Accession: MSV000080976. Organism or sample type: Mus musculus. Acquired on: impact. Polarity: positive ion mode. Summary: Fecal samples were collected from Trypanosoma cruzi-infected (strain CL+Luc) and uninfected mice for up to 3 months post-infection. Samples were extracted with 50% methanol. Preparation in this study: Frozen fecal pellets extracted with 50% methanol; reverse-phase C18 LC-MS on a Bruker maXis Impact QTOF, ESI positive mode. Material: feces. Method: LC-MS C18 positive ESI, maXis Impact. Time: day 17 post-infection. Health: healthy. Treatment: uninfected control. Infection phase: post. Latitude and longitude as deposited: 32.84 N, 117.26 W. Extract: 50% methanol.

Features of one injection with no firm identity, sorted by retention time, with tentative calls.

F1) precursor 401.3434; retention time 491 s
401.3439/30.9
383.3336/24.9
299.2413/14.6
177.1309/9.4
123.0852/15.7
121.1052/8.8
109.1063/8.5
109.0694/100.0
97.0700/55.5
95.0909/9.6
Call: Ion C27H45O2+, likely [M+H]+ of C27H44O2; structure open. Some main peaks are unassigned, so the spectrum may be mixed.

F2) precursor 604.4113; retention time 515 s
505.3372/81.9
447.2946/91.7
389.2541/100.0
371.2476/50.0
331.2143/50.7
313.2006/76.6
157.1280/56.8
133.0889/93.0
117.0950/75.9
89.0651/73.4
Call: Best ion formula, uncertain: C28H62NO10S+. The call may need more than this one scan.

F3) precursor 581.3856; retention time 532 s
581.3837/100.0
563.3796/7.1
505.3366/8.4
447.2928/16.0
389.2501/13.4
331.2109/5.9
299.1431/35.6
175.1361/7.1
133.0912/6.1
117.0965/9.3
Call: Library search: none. Formula: undetermined. Mass differences fit H2O to 563.3796.

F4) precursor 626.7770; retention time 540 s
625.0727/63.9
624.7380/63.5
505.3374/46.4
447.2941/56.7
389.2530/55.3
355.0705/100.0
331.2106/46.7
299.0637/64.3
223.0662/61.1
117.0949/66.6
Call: Reads as siloxane background ion.

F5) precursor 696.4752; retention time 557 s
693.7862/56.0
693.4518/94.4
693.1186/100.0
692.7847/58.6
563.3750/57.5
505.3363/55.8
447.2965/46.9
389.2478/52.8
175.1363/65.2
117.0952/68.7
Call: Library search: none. Formula: undetermined.

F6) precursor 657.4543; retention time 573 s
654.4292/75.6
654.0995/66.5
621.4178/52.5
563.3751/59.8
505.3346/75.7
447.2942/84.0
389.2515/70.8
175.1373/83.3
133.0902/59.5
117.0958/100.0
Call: Best ion formula, uncertain: C34H66NaO10+. The call may need more than this one scan. Some main peaks are unassigned, so the spectrum may be mixed.

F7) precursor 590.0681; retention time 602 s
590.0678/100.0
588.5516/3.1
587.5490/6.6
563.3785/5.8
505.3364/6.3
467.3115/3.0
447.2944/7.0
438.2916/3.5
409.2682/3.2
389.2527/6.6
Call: Reads as inorganic or metal-containing ion. This scan alone may not settle the call.

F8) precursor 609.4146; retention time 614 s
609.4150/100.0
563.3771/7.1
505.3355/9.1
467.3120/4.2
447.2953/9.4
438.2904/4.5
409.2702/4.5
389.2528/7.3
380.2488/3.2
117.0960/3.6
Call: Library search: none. Formula: undetermined. Mass differences fit C2H6O to 563.3771.

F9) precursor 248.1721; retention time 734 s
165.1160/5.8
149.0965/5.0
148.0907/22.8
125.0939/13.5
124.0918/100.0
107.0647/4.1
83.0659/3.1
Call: Best ion formula, uncertain: C12H19N6+. What was isolated is the M+1 isotope of that ion.

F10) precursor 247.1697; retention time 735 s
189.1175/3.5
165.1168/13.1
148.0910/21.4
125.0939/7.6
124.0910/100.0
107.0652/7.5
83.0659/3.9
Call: Best ion formula, uncertain: C12H19N6+. This scan alone may not settle the call. Some main peaks are unassigned, so the spectrum may be mixed.

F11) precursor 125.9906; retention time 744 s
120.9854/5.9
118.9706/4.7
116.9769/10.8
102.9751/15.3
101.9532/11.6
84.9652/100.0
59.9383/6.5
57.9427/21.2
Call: Reads as inorganic or metal-containing ion.

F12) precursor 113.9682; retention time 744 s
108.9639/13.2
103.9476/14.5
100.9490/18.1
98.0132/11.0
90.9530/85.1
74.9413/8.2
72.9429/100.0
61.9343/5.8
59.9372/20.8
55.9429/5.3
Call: Reads as inorganic or metal-containing ion.

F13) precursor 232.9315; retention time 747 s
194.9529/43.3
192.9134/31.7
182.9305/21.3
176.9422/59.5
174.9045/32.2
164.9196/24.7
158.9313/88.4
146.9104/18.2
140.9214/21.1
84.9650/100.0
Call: Reads as inorganic or metal-containing ion.

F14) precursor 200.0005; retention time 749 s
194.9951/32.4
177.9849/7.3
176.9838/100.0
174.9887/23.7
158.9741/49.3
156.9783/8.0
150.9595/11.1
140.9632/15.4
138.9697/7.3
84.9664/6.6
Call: Reads as inorganic or metal-containing ion.

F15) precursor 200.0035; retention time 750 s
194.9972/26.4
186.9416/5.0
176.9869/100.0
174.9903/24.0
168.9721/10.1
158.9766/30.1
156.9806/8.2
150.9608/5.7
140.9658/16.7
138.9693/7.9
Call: Reads as inorganic or metal-containing ion.

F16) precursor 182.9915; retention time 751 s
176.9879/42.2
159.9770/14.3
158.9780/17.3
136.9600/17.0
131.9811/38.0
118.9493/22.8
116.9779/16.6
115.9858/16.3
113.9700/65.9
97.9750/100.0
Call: Reads as inorganic or metal-containing ion.
